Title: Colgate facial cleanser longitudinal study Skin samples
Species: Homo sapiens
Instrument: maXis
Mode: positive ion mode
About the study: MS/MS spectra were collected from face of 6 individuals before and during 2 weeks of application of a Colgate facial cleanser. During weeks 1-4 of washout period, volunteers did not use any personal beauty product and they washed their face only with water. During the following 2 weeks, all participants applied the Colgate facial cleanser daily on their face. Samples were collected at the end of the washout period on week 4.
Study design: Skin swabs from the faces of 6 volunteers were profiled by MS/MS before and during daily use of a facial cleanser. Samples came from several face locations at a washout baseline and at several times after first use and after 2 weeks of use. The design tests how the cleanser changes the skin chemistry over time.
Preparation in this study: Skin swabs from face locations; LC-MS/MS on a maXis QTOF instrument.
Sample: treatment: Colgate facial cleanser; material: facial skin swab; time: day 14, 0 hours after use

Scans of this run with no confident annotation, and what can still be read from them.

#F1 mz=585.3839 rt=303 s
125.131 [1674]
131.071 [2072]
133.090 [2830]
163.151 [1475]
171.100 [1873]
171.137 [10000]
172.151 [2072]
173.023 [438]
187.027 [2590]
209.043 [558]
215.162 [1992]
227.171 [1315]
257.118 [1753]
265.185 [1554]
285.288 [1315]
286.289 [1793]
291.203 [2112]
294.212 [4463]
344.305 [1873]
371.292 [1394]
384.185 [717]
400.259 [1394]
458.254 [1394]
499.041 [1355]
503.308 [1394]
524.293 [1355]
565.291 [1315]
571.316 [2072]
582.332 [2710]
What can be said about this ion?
Best ion formula, uncertain: C28H57O12+. This scan alone may not settle the call. Some main peaks are unassigned, so the spectrum may be mixed.

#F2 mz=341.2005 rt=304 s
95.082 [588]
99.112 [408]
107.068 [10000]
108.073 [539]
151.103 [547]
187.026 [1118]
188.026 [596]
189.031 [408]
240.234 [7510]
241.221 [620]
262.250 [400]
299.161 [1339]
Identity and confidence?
Best ion formula, uncertain: C15H33O6S+. This scan alone may not settle the call. Some main peaks are unassigned, so the spectrum may be mixed.

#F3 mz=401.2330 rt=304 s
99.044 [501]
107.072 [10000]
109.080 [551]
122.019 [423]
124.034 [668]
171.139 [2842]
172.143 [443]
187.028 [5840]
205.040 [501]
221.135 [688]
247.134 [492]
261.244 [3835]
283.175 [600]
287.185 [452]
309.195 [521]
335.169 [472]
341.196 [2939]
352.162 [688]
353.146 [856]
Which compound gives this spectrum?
Best ion formula, uncertain: C24H33O5+. This scan alone may not settle the call. Some main peaks are unassigned, so the spectrum may be mixed.

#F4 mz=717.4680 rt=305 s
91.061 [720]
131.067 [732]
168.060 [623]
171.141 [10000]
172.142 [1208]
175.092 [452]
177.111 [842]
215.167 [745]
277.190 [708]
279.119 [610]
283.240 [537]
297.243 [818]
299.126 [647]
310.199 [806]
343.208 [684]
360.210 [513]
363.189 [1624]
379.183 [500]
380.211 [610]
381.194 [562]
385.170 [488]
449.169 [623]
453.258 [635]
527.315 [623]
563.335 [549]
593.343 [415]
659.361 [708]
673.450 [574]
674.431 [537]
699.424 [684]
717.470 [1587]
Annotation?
Best ion formula, uncertain: C34H69O15+. This scan alone may not settle the call. Some main peaks are unassigned, so the spectrum may be mixed.

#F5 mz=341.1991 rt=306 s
89.058 [726] <C4H9O2+>
107.071 [10000] <C4H11O3+>
108.074 [566]
187.027 [2189] <C4H11O6S+>
240.231 [2179]
261.241 [1178] <C15H33O3+>
Identity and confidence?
Tentatively 2-(2-undecoxyethoxy)ethyl hydrogen sulfate, CCCCCCCCCCCOCCOCCOS(=O)(=O)O or a related isomer (C15H32O6S, [M+H]+). Class: Organic sulfuric acids and derivatives. (p = 0.59).
Possible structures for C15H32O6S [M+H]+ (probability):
  2-(2-undecoxyethoxy)ethyl hydrogen sulfate, CCCCCCCCCCCOCCOCCOS(=O)(=O)O, p=0.59
  none of these, p=0.41

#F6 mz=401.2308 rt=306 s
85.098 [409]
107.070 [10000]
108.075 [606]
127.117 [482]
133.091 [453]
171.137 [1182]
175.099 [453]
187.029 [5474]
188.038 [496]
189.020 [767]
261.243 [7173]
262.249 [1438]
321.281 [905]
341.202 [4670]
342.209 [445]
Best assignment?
Best ion formula, uncertain: C24H33O5+. This scan alone may not settle the call. Some main peaks are unassigned, so the spectrum may be mixed.

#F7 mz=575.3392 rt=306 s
104.962 [529]
111.076 [460]
191.136 [416]
250.254 [403]
280.262 [1632]
298.278 [693]
298.978 [416]
299.163 [10000] <C19H23O3+>
300.164 [1002]
316.288 [844]
What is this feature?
Best ion formula, uncertain: C29H51O11+. This scan alone may not settle the call. (p = 0.89)

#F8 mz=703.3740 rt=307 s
283.228 [10000] <C17H31O3+>
284.230 [1310]
363.184 [3618]
364.188 [699]
Best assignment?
Best ion formula, uncertain: C30H64NaO12S2+. (p = 0.86).
Possible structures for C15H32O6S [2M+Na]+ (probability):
  2-(2-undecoxyethoxy)ethyl hydrogen sulfate, CCCCCCCCCCCOCCOCCOS(=O)(=O)O, p=0.30
  (2-dodecoxy-3-hydroxypropyl) hydrogen sulfate, CCCCCCCCCCCCOC(CO)COS(=O)(=O)O, p=0.07
  (3-dodecoxy-2-hydroxypropyl) hydrogen sulfate, CCCCCCCCCCCCOCC(O)COS(=O)(=O)O, p=0.05
  none of these, p=0.58

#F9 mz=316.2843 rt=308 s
97.098 [422]
107.069 [756] <C4H11O3+>
111.118 [1698] <C8H15+>
123.118 [559] <C9H15+>
125.134 [775]
179.076 [952]
180.098 [707]
184.062 [412]
197.189 [530] <C13H25O+>
219.113 [618]
221.133 [579]
222.216 [510]
224.235 [461]
225.108 [599]
235.149 [442]
235.243 [667] <C17H31+>
237.238 [569]
250.250 [1423]
253.267 [432]
260.228 [972]
260.246 [1177]
262.251 [1099] <C18H32N+>
264.241 [510]
278.187 [471]
278.249 [1099]
280.263 [10000] <C18H34NO+>
281.229 [520]
287.090 [402]
298.275 [1766] <C18H36NO2+>
299.282 [579]
300.187 [412]
300.286 [540]
316.282 [1815] <precursor>
What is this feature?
Likely formula C18H37NO3 ([M+H]+, ion C18H38NO3+). (p = 0.74).
Possible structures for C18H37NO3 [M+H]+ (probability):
  Prosopine, CC(O)CCCCCCCCCCC1CCC(O)C(CO)N1, p=0.10
  none of these, p=0.90

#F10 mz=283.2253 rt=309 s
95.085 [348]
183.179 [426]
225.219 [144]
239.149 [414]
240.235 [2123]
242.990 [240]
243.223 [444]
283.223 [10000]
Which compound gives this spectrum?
The ion is C15H32NaO3+. Another ion of the same compound would help confirm this.

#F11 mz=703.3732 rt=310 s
283.223 [10000] <C15H32NaO3+>
284.228 [1549]
363.179 [4839]
364.184 [685]
Which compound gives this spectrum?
Best ion formula, uncertain: C30H64NaO12S2+. (p = 0.86).
Possible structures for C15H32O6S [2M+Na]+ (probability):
  2-(2-undecoxyethoxy)ethyl hydrogen sulfate, CCCCCCCCCCCOCCOCCOS(=O)(=O)O, p=0.30
  (2-dodecoxy-3-hydroxypropyl) hydrogen sulfate, CCCCCCCCCCCCOC(CO)COS(=O)(=O)O, p=0.07
  (3-dodecoxy-2-hydroxypropyl) hydrogen sulfate, CCCCCCCCCCCCOCC(O)COS(=O)(=O)O, p=0.05
  none of these, p=0.58

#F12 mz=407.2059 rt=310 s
327.248 [10000] <C17H36NaO4+>
328.253 [1504]
407.207 [1650] <precursor>
What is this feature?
Best ion formula, uncertain: C17H36NaO7S+. (p = 0.55).
Possible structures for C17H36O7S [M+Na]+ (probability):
  2-[2-(2-undecoxyethoxy)ethoxy]ethyl hydrogen sulfate, CCCCCCCCCCCOCCOCCOCCOS(=O)(=O)O, p=0.14
  none of these, p=0.86

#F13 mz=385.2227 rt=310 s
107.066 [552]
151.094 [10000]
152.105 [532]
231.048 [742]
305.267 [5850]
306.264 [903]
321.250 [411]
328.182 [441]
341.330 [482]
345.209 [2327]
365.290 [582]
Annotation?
The ion is C17H37O7S+. This scan alone may not settle the call. Some main peaks are unassigned, so the spectrum may be mixed.

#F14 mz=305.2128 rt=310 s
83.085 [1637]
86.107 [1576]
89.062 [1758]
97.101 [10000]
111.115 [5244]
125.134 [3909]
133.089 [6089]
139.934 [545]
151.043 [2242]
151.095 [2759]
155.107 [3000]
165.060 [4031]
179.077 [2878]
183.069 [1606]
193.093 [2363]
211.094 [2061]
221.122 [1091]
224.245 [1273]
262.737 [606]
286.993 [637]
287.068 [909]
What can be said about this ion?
Best ion formula, uncertain: C19H29O3+. This scan alone may not settle the call. Some main peaks are unassigned, so the spectrum may be mixed.

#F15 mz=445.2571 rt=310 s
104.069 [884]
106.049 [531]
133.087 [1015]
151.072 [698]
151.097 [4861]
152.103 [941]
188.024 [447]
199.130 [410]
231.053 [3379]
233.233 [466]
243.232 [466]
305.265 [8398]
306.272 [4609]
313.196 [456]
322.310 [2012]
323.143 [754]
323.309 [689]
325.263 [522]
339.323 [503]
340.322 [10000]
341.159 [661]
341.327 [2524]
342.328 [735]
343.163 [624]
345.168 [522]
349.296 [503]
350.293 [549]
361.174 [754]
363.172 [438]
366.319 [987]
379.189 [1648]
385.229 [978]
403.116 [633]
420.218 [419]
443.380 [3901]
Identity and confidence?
Low-mass fragments fit 106.049 C3H8NO3+, 104.069 C4H10NO2+. No confident formula. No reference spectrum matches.
